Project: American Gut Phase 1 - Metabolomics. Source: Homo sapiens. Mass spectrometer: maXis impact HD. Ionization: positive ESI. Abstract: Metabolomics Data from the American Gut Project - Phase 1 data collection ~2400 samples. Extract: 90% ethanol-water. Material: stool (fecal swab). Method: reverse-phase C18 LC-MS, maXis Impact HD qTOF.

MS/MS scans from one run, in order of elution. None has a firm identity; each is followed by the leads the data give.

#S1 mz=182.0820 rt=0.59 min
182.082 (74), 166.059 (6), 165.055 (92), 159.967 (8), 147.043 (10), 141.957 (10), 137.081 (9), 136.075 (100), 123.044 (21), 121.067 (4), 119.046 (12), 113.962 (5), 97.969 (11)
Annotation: [M+H]+ of C9H11NO3, probably Tyrosine, NC(Cc1ccc(O)cc1)C(=O)O. This scan alone may not settle the call.
Assigned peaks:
  123.044: C7H7O2+ (C2H5NO lost)
  136.075: C8H10NO+ tyrosine immonium
  147.043: C9H7O2+ (H2O + NH3 lost)
  165.055: C9H9O3+ (NH3 lost)
  182.082: C9H12NO3+ (precursor)
Chance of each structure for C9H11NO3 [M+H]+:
  Tyrosine, NC(Cc1ccc(O)cc1)C(=O)O, p=0.79
  other, p=0.21

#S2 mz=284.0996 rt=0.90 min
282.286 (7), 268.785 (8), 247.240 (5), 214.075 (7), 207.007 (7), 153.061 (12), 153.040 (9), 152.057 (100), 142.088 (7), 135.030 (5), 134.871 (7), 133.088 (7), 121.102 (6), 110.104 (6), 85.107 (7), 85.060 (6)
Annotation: C10H14N5O5+; most likely C10H13N5O5 as [M+H]+. No structure assigned.
Assigned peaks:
  135.030: C5H3N4O+
  152.057: C5H6N5O+
  153.040: C5H5N4O2+

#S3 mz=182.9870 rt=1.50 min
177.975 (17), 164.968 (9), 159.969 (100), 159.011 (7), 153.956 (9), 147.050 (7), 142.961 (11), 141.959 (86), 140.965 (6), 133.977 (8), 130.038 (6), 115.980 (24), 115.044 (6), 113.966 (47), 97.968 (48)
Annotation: Reads as inorganic or metal-containing ion.

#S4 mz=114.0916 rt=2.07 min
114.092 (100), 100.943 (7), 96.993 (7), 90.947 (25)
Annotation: The ion is C6H12NO+.

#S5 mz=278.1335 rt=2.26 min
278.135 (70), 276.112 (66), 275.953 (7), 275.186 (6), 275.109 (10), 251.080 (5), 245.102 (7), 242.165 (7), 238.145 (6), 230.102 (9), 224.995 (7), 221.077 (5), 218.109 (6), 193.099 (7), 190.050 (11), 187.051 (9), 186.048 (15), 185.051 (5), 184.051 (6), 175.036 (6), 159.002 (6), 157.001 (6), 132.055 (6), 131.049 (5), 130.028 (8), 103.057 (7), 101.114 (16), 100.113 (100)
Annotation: By mass alone: 132.055 C7H6N3+, 100.113 C6H14N+. Formula: undetermined. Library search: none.

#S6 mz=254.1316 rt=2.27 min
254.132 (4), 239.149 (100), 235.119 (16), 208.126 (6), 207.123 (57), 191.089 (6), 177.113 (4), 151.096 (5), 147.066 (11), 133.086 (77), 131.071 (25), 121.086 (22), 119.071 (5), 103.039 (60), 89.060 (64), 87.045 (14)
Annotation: Formula: undetermined. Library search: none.

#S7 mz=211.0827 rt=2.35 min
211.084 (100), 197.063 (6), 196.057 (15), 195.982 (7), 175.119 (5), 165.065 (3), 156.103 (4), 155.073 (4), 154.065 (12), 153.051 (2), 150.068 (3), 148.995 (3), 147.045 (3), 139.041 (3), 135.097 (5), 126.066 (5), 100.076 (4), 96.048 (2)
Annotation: Ion formula probably C8H11N4O3+.

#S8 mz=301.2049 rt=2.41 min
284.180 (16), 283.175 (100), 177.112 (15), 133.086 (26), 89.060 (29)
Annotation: By mass alone: 89.060 C4H9O2+. Formula: undetermined. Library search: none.

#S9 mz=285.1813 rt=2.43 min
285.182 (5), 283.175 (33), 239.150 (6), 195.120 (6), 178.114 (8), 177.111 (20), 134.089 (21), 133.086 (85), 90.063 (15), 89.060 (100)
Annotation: By mass alone: 89.060 C4H9O2+. Formula: undetermined. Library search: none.

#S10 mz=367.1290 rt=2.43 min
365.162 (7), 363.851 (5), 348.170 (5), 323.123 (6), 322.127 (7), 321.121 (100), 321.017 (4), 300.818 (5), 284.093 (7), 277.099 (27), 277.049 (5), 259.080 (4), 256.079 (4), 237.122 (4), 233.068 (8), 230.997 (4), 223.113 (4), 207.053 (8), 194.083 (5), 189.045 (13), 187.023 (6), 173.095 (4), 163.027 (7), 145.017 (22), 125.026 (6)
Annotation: Ion formula probably C20H19N2O5+. This scan alone may not settle the call.
Assigned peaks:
  173.095: C12H13O+
  223.113: C16H15O+
  277.049: C17H9O4+ (C3H10N2O lost)
  321.121: C19H17N2O3+ (CH2O2 lost)

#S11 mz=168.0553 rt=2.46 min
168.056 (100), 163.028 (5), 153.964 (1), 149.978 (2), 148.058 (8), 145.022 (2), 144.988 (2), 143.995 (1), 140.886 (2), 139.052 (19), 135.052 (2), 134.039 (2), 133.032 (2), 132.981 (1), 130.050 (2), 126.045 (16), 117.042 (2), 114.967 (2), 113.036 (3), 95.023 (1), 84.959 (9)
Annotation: Losses from the precursor: C2H2O to 126.045. Formula: undetermined. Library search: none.

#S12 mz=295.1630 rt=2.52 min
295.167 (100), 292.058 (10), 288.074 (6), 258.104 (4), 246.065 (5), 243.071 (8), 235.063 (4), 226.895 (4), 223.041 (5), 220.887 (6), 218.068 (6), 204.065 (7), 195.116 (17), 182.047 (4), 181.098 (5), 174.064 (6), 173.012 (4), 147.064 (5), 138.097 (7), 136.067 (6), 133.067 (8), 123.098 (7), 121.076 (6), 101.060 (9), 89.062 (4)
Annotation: Ion formula probably C15H23N2O4+. This scan alone may not settle the call.

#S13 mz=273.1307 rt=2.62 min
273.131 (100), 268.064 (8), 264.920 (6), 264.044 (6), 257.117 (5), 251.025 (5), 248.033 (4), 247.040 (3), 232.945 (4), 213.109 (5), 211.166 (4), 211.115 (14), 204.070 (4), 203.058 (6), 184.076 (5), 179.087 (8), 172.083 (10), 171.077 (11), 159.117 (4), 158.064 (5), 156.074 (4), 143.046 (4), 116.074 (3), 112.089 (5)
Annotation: Losses from the precursor: C2H4O2 to 213.109. By mass alone: 159.117 C12H15+. Formula: undetermined. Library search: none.

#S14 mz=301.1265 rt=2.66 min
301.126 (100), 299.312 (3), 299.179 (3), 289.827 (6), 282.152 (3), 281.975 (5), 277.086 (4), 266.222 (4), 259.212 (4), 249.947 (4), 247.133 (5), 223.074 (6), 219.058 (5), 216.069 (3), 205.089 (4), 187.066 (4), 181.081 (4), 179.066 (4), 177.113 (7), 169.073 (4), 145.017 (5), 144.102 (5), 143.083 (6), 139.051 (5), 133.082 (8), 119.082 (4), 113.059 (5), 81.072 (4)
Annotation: Ion formula probably C12H22NaO7+. Another ion of the same compound would help confirm this.

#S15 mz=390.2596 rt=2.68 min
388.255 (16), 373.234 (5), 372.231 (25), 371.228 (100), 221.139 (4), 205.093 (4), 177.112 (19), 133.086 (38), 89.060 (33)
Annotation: By mass alone: 89.060 C4H9O2+. Formula: undetermined. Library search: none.

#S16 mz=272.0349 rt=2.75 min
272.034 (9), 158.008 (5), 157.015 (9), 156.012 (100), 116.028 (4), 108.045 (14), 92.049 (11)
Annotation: [M+H]+ of C9H10N4O2S2, probably sulfamethizole, Cc1nnc(NS(=O)(=O)c2ccc(N)cc2)s1. The selected precursor is its M+1 isotope peak.

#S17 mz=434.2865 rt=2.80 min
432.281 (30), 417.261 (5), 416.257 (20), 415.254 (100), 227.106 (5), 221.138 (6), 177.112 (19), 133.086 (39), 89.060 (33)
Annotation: By mass alone: 89.060 C4H9O2+. Formula: undetermined. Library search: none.

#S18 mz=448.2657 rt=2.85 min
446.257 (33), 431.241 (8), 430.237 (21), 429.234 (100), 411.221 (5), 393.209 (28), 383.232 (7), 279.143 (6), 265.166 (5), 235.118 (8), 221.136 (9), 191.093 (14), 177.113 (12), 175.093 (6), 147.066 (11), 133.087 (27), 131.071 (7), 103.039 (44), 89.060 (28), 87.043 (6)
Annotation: By mass alone: 103.039 C4H7O3+, 89.060 C4H9O2+, 87.043 C4H7O2+. Formula: undetermined. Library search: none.

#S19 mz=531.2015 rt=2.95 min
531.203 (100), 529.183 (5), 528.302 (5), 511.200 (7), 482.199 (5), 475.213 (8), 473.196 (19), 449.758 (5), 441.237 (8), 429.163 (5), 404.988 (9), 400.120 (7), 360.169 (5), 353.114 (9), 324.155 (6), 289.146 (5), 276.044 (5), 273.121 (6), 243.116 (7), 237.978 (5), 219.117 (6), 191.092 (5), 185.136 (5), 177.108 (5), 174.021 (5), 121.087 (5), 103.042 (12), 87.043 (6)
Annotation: By mass alone: 121.087 C5H13O3+, 87.043 C4H7O2+. Formula: undetermined. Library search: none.
